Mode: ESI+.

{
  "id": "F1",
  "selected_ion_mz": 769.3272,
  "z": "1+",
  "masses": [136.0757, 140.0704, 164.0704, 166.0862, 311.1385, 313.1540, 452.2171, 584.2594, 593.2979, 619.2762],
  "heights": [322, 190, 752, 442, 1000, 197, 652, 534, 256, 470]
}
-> Fragments with one fitting formula: 166.0862 C9H12NO2+, 140.0704 C7H10NO2+, 136.0757 C8H10NO+. Commonly read as 136.0757 (tyrosine immonium), though other structures fit. No formula scored well. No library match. RT = 252 s

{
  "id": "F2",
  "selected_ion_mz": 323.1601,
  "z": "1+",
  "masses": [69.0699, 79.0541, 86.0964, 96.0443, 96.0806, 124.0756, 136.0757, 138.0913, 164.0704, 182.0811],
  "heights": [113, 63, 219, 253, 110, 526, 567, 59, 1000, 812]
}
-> Tentative formulas, best first: C16H23N2O5+ 0.52. The first would be C16H22N2O5 as [M+H]+. Under C16H23N2O5+: fragments: 182.0811 C9H12NO3+, 164.0704 C9H10NO2+, 138.0913 C8H12NO+, 136.0757 C8H10NO+, 124.0756 C7H10NO+, 96.0806 C6H10N+, 96.0443 C5H6NO+, 86.0964 C5H12N+, 79.0541 C6H7+, 69.0699 C5H9+. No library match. RT = 255 s

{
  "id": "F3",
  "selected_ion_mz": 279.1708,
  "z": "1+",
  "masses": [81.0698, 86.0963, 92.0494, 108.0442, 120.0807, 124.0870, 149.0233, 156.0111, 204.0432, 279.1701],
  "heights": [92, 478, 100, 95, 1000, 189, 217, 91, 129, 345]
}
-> Tentatively H-Ile-Phe, CCC(C)C(N)C(=O)NC(Cc1ccccc1)C(=O)O or a related isomer (C15H22N2O3, [M+H]+). Likely class: Carboxylic acids and derivatives. RT = 255 s.
Candidates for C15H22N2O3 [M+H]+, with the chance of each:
- H-Leu-Phe-OH, CC(C)CC(N)C(=O)NC(Cc1ccccc1)C(=O)O: 12%
- H-Phe-Leu-OH, CC(C)CC(NC(=O)C(N)Cc1ccccc1)C(=O)O: 6%
- H-Ile-Phe, CCC(C)C(N)C(=O)NC(Cc1ccccc1)C(=O)O: 5%
- Phenylalanylisoleucine, CCC(C)C(NC(=O)C(N)Cc1ccccc1)C(=O)O: 3%
- something else: 74%
Peak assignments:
- m/z 81.0698 C6H9+
- m/z 86.0963 C5H12N+
- m/z 92.0494 C6H6N+
- m/z 108.0442 C6H6NO+
- m/z 120.0807 C8H10N+
- m/z 149.0233 C8H5O3+
- m/z 279.1701 precursor

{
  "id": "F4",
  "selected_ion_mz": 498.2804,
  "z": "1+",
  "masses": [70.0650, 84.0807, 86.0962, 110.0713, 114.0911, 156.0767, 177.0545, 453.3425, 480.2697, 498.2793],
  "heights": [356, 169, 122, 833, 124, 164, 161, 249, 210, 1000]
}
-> Mass differences fit H2O to 480.2697. Tentative formulas, best first: C24H40N3O8+ 0.86. The first would be C24H39N3O8 as [M+H]+. Under C24H40N3O8+: peaks explained: 480.2697 C24H38N3O7+, 177.0545 C10H9O3+, 156.0767 C6H10N3O2+, 114.0911 C6H12NO+, 110.0713 C5H8N3+, 86.0962 C5H12N+, 84.0807 C5H10N+, 70.0650 C4H8N+. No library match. RT = 256 s

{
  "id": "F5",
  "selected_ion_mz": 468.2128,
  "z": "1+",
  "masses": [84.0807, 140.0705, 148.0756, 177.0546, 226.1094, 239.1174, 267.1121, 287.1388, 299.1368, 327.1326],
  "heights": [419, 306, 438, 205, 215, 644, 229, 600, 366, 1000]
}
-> Fragments with one fitting formula: 140.0705 C7H10NO2+, 84.0807 C5H10N+. Commonly read as 84.0807 (lysine or pipecolate immonium), though other structures fit. Tentative formulas, best first: C25H30N3O6+ 0.17. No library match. RT = 257 s

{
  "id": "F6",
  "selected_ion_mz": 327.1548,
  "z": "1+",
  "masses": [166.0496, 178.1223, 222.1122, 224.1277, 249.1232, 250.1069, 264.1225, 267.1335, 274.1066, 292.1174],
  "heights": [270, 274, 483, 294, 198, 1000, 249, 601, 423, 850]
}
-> C15H23N2O6+; most likely C15H22N2O6 as [M+H]+. No structure assigned. RT = 258 s.
Peak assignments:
- m/z 166.0496 C8H8NO3+
- m/z 178.1223 C11H16NO+
- m/z 222.1122 C12H16NO3+
- m/z 224.1277 C12H18NO3+
- m/z 249.1232 C13H17N2O3+
- m/z 250.1069 C13H16NO4+
- m/z 264.1225 C14H18NO4+
- m/z 267.1335 C13H19N2O4+
- m/z 274.1066 C15H16NO4+
- m/z 292.1174 C15H18NO5+

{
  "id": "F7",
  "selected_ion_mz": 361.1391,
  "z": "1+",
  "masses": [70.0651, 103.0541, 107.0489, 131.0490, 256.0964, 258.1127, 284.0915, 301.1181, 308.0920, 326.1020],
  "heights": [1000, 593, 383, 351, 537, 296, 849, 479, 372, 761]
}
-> Ion formula probably C18H21N2O6+. This scan alone may not settle the call. RT = 258 s.
Peak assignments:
- m/z 70.0651 C4H8N+
- m/z 103.0541 C8H7+
- m/z 107.0489 C7H7O+
- m/z 131.0490 C9H7O+
- m/z 256.0964 C15H14NO3+
- m/z 258.1127 C15H16NO3+
- m/z 284.0915 C16H14NO4+
- m/z 301.1181 C16H17N2O4+
- m/z 308.0920 C18H14NO4+
- m/z 326.1020 C18H16NO5+

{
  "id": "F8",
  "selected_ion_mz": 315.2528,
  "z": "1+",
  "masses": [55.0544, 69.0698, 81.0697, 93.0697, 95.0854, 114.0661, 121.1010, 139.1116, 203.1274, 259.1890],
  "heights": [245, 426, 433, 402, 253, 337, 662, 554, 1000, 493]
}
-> Fragments with one fitting formula: 139.1116 C9H15O+, 114.0661 C4H8N3O+, 95.0854 C7H11+, 93.0697 C7H9+, 81.0697 C6H9+, 69.0698 C5H9+, 55.0544 C4H7+. No formula scored well. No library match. RT = 259 s

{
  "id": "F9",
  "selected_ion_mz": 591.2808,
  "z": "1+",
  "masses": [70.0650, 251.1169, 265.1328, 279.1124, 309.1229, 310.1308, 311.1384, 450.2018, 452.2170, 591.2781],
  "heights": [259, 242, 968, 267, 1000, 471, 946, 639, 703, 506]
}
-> Ion formula probably C32H39N4O7+. Another ion of the same compound would help confirm this. RT = 259 s.
Peak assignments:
- m/z 70.0650 C4H8N+
- m/z 251.1169 C16H15N2O+
- m/z 265.1328 C17H17N2O+
- m/z 279.1124 C17H15N2O2+
- m/z 309.1229 C18H17N2O3+
- m/z 310.1308 C18H18N2O3+•
- m/z 311.1384 C18H19N2O3+
- m/z 450.2018 C25H28N3O5+
- m/z 452.2170 C25H30N3O5+
- m/z 591.2781 precursor

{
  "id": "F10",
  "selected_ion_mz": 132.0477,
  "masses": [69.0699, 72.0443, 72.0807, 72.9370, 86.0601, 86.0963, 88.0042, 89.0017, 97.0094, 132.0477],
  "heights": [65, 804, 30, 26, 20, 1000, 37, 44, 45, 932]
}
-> Fragments with one fitting formula: 72.0443 C3H6NO+, 69.0699 C5H9+. No formula scored well. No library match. RT = 259 s

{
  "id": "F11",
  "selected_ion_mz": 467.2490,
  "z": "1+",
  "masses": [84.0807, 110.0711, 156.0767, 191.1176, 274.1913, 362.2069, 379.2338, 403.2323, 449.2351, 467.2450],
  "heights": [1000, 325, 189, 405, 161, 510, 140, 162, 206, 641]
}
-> Mass differences fit CH2O2 + H2O to 403.2323. Tentative formulas, best first: C22H35N4O7+ 0.72. The first would be C22H34N4O7 as [M+H]+. Under C22H35N4O7+: peaks explained: 403.2323 C21H31N4O4+, 379.2338 C19H31N4O4+, 362.2069 C19H28N3O4+, 274.1913 C16H24N3O+, 191.1176 C11H15N2O+, 156.0767 C6H10N3O2+, 110.0711 C5H8N3+, 84.0807 C5H10N+. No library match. RT = 263 s

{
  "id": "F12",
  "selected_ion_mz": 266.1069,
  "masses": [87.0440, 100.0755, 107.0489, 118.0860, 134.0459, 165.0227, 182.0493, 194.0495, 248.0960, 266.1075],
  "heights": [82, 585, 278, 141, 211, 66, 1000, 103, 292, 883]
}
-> [M+H]+ of C11H15N5OS; best candidate, uncertain: CSc1nc(NCC=C(C)CO)c2[nH]cnc2n1. Likely class: Imidazopyrimidines. RT = 263 s.
Candidates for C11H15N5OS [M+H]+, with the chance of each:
- CSc1nc(NCC=C(C)CO)c2[nH]cnc2n1: 66%
- C=C(C)CC(O)Nc1nc(SC)nc2nc[nH]c12: 3%
- something else: 31%
Peak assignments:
- m/z 100.0755 C5H10NO+
- m/z 107.0489 C7H7O+
- m/z 134.0459 C5H4N5+
- m/z 165.0227 C6H5N4S+
- m/z 182.0493 C6H8N5S+
- m/z 194.0495 C7H8N5S+
- m/z 248.0960 C11H14N5S+
- m/z 266.1075 precursor

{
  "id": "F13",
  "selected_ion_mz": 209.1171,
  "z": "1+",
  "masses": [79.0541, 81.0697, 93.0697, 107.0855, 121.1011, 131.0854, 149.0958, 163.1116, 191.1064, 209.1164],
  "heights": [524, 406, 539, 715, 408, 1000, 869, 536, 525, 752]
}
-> Mass differences fit H2O to 191.1064, CH2O2 to 163.1116, C2H4O2 to 149.0958. Fragments with one fitting formula: 163.1116 C11H15O+, 149.0958 C10H13O+, 131.0854 C10H11+, 121.1011 C9H13+, 107.0855 C8H11+, 93.0697 C7H9+, 81.0697 C6H9+, 79.0541 C6H7+. No formula scored well. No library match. RT = 263 s

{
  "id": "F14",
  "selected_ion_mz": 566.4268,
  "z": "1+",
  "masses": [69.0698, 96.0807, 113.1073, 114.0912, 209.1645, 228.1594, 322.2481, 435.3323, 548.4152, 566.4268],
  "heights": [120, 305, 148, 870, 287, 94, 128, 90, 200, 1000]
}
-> [M+H]+ of C30H55N5O5; best candidate, uncertain: O=C1CCCCCNC(=O)CCCCCNC(=O)CCCCCNC(=O)CCCCCNC(=O)CCCCCN1. RT = 265 s.
Candidates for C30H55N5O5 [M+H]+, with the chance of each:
- O=C1CCCCCNC(=O)CCCCCNC(=O)CCCCCNC(=O)CCCCCNC(=O)CCCCCN1: 56%
- something else: 44%
Peak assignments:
- m/z 69.0698 C5H9+
- m/z 96.0807 C6H10N+
- m/z 113.1073 C6H13N2+
- m/z 114.0912 C6H12NO+
- m/z 209.1645 C12H21N2O+
- m/z 228.1594 C12H22NO3+
- m/z 322.2481 C18H32N3O2+
- m/z 435.3323 C24H43N4O3+
- m/z 548.4152 C30H54N5O4+
- m/z 566.4268 precursor

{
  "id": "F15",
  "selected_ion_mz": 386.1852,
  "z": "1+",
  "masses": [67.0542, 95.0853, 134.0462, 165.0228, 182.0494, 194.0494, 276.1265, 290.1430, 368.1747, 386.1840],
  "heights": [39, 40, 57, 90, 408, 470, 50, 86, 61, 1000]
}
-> Mass differences fit H2O to 368.1747. Tentative formulas, best first: C16H28N5O4S+ 0.67. The first would be C16H27N5O4S as [M+H]+. Under C16H28N5O4S+: assigned ions: 368.1747 C16H26N5O3S+, 290.1430 C14H20N5S+, 194.0494 C7H8N5S+, 182.0494 C6H8N5S+, 165.0228 C6H5N4S+, 134.0462 C5H4N5+, 95.0853 C7H11+, 67.0542 C5H7+. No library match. RT = 265 s

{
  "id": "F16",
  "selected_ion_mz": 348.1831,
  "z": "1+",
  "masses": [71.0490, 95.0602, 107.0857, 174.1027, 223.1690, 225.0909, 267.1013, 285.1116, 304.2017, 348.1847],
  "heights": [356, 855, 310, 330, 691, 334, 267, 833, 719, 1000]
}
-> C16H30NO5S+; most likely C16H29NO5S as [M+H]+. No structure assigned. This scan alone may not settle the call. RT = 265 s.
Peak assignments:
- m/z 71.0490 C4H7O+
- m/z 107.0857 C8H11+
- m/z 223.1690 C14H23O2+
- m/z 348.1847 precursor

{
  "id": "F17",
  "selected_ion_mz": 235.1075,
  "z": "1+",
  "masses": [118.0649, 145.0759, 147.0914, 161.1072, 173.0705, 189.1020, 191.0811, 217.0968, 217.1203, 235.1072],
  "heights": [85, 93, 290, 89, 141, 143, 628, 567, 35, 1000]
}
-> [M+H]+ of C12H14N2O3; best candidate, uncertain: 4-(2-hydroxyethyl)-6,7-dimethyl-1H-quinoxaline-2,3-dione, Cc1cc2[nH]c(=O)c(=O)n(CCO)c2cc1C. RT = 265 s.
Candidates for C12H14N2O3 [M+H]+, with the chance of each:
- 4-(2-hydroxyethyl)-6,7-dimethyl-1H-quinoxaline-2,3-dione, Cc1cc2[nH]c(=O)c(=O)n(CCO)c2cc1C: 58%
- something else: 42%
Peak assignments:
- m/z 118.0649 C8H8N+
- m/z 145.0759 C9H9N2+
- m/z 147.0914 C9H11N2+
- m/z 161.1072 C10H13N2+
- m/z 173.0705 C10H9N2O+
- m/z 189.1020 C11H13N2O+
- m/z 191.0811 C10H11N2O2+
- m/z 217.0968 C12H13N2O2+
- m/z 235.1072 precursor

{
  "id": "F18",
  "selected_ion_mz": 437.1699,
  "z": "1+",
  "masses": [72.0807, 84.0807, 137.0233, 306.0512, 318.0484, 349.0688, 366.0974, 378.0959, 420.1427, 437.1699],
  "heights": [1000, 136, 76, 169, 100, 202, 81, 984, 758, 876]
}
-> C24H25N2O6+; most likely C24H24N2O6 as [M+H]+. No structure assigned. RT = 267 s.
Peak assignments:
- m/z 72.0807 C4H10N+
- m/z 84.0807 C5H10N+
- m/z 137.0233 C7H5O3+
- m/z 306.0512 C18H10O5+•
- m/z 366.0974 C20H16NO6+
- m/z 378.0959 C21H16NO6+
- m/z 420.1427 C24H22NO6+
- m/z 437.1699 precursor

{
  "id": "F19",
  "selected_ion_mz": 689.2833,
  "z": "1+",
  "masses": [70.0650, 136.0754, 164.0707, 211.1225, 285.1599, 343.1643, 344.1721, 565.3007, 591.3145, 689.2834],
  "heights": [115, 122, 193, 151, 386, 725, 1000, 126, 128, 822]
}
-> Fragments with one fitting formula: 136.0754 C8H10NO+, 70.0650 C4H8N+. Tentative formulas, best first: C33H45N4O10S+ 0.09. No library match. RT = 268 s

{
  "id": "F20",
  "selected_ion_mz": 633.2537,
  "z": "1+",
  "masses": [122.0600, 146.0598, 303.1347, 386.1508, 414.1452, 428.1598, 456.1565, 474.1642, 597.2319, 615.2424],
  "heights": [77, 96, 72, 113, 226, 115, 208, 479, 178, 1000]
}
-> C33H37N4O9+; most likely C33H36N4O9 as [M+H]+. No structure assigned. RT = 268 s.
Peak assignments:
- m/z 122.0600 C7H8NO+
- m/z 146.0598 C9H8NO+
- m/z 414.1452 C24H20N3O4+
- m/z 428.1598 C25H22N3O4+
- m/z 474.1642 C26H24N3O6+
- m/z 597.2319 C33H33N4O7+
- m/z 615.2424 C33H35N4O8+

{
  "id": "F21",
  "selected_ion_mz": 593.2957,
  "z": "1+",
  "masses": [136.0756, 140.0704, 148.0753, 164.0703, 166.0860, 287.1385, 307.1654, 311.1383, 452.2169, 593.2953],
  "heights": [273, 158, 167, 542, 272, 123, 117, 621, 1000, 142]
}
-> C32H41N4O7+; most likely C32H40N4O7 as [M+H]+. No structure assigned. Likely class: Tetrapyrroles and derivatives. RT = 268 s.
Peak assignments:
- m/z 136.0756 C8H10NO+
- m/z 140.0704 C7H10NO2+
- m/z 148.0753 C9H10NO+
- m/z 164.0703 C9H10NO2+
- m/z 166.0860 C9H12NO2+
- m/z 287.1385 C16H19N2O3+
- m/z 307.1654 C16H23N2O4+
- m/z 311.1383 C18H19N2O3+
- m/z 452.2169 C25H30N3O5+
- m/z 593.2953 precursor

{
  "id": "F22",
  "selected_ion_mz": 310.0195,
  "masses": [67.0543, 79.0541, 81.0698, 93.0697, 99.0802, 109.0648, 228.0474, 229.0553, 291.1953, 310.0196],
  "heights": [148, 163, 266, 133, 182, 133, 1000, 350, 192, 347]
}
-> Fragments with one fitting formula: 109.0648 C7H9O+, 99.0802 C6H11O+, 93.0697 C7H9+, 81.0698 C6H9+, 79.0541 C6H7+, 67.0543 C5H7+. Tentative formulas, best first: C13H12NO4S2+ 0.15; C7H13NNaO9S+ 0.14. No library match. RT = 269 s

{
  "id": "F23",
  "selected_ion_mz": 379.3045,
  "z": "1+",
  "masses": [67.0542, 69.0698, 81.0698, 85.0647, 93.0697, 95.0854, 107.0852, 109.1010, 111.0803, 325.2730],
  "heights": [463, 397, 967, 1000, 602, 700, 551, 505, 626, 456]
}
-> Mass differences fit 3 H2O to 325.2730. Fragments with one fitting formula: 111.0803 C7H11O+, 109.1010 C8H13+, 107.0852 C8H11+, 95.0854 C7H11+, 93.0697 C7H9+, 85.0647 C5H9O+, 81.0698 C6H9+, 69.0698 C5H9+, 67.0542 C5H7+. No formula scored well. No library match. RT = 270 s

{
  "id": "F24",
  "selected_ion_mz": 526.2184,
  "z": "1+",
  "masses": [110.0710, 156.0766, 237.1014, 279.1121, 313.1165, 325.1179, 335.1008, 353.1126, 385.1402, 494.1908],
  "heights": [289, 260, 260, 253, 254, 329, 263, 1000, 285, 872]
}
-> Fragments with one fitting formula: 156.0766 C6H10N3O2+, 110.0710 C5H8N3+. Commonly read as 110.0710 (histidine immonium), though other structures fit. No formula scored well. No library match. RT = 270 s

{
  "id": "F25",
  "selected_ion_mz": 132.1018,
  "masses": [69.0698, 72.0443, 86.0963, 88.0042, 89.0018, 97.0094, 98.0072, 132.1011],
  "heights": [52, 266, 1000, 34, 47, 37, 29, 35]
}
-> Tentatively Leucine, CC(C)CC(N)C(=O)O or a related isomer (C6H13NO2, [M+H]+). Likely class: Carboxylic acids and derivatives. RT = 270 s.
Candidates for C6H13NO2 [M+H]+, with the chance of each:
- Leucine, CC(C)CC(N)C(=O)O: 68%
- Isoleucine, CCC(C)C(N)C(=O)O: 4%
- something else: 28%
Peak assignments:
- m/z 69.0698 C5H9+
- m/z 72.0443 C3H6NO+
- m/z 86.0963 C5H12N+
- m/z 132.1011 precursor

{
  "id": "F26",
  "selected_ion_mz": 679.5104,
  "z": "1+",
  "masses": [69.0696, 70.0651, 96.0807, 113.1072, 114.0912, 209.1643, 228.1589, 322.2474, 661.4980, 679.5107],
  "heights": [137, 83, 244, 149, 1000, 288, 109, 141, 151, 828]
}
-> [M+H]+ of C36H66N6O6, probably O=C1CCCCCNC(=O)CCCCCNC(=O)CCCCCNC(=O)CCCCCNC(=O)CCCCCNC(=O)CCCCCN1. Likely class: Lactams. RT = 272 s.
Candidates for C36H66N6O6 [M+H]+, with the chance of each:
- O=C1CCCCCNC(=O)CCCCCNC(=O)CCCCCNC(=O)CCCCCNC(=O)CCCCCNC(=O)CCCCCN1: 74%
- something else: 26%
Peak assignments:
- m/z 69.0696 C5H9+
- m/z 70.0651 C4H8N+
- m/z 96.0807 C6H10N+
- m/z 113.1072 C6H13N2+
- m/z 114.0912 C6H12NO+
- m/z 209.1643 C12H21N2O+
- m/z 228.1589 C12H22NO3+
- m/z 661.4980 C36H65N6O5+
- m/z 679.5107 precursor

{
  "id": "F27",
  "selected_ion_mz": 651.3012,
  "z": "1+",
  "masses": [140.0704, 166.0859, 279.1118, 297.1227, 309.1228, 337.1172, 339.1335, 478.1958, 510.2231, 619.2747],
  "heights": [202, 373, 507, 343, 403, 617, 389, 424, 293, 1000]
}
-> C34H43N4O9+; most likely C34H42N4O9 as [M+H]+. No structure assigned. Likely class: Tetrapyrroles and derivatives. RT = 272 s.
Candidates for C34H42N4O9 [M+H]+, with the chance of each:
- COC(=O)C1C(=O)c2c([nH]c(CC3NC(=O)C(C)=C3CCO)c2C)C1c1[nH]c(CC2NC(=O)C(CCO)=C2C)c(C)c1CCC(=O)O (in silico): 6%
- COC(=O)C1C(=O)c2c([nH]c(Cc3[nH]c(C=O)c(C)c3CCO)c2C)C1c1[nH]c(CC2NC(=O)C(CO)C2C)c(C)c1CCC(=O)O (in silico): 4%
- something else: 90%
Peak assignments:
- m/z 140.0704 C7H10NO2+
- m/z 166.0859 C9H12NO2+
- m/z 279.1118 C17H15N2O2+
- m/z 297.1227 C17H17N2O3+
- m/z 309.1228 C18H17N2O3+
- m/z 337.1172 C19H17N2O4+
- m/z 339.1335 C19H19N2O4+
- m/z 478.1958 C26H28N3O6+
- m/z 510.2231 C27H32N3O7+
- m/z 619.2747 C33H39N4O8+

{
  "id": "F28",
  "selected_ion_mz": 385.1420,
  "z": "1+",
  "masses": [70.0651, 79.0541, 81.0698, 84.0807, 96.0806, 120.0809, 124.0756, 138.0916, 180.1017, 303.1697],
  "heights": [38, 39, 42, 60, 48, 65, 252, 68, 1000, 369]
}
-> Tentative formulas, best first: C17H25N2O6S+ 0.62. The first would be C17H24N2O6S as [M+H]+. Under C17H25N2O6S+: main product ions: 303.1697 C17H23N2O3+, 180.1017 C10H14NO2+, 138.0916 C8H12NO+, 124.0756 C7H10NO+, 120.0809 C8H10N+, 96.0806 C6H10N+, 84.0807 C5H10N+, 81.0698 C6H9+. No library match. RT = 272 s

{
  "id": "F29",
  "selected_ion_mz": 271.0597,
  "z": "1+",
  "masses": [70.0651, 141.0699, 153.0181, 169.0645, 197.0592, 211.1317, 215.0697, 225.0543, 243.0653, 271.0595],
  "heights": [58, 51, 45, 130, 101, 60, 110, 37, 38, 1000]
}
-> Mass differences fit CO to 243.0653, CH2O2 to 225.0543, C2H2O3 to 197.0592. Fragments with one fitting formula: 141.0699 C11H9+, 70.0651 C4H8N+. Commonly read as 70.0651 (proline immonium), though other structures fit. No formula scored well. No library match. RT = 272 s

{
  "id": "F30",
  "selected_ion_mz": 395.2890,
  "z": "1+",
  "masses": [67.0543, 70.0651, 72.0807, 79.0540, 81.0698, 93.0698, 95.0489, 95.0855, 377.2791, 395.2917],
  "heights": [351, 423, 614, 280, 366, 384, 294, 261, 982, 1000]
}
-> Ion formula probably C22H39N2O4+. This scan alone may not settle the call. RT = 274 s.
Peak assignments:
- m/z 67.0543 C5H7+
- m/z 70.0651 C4H8N+
- m/z 72.0807 C4H10N+
- m/z 79.0540 C6H7+
- m/z 81.0698 C6H9+
- m/z 93.0698 C7H9+
- m/z 95.0489 C6H7O+
- m/z 95.0855 C7H11+
- m/z 377.2791 C22H37N2O3+
- m/z 395.2917 precursor

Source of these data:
Sample origin: Mus musculus
Mass spectrometer: Q Exactive
This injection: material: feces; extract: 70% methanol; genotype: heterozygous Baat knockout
Dataset: BAAT knockout mouse metabolome
Accession: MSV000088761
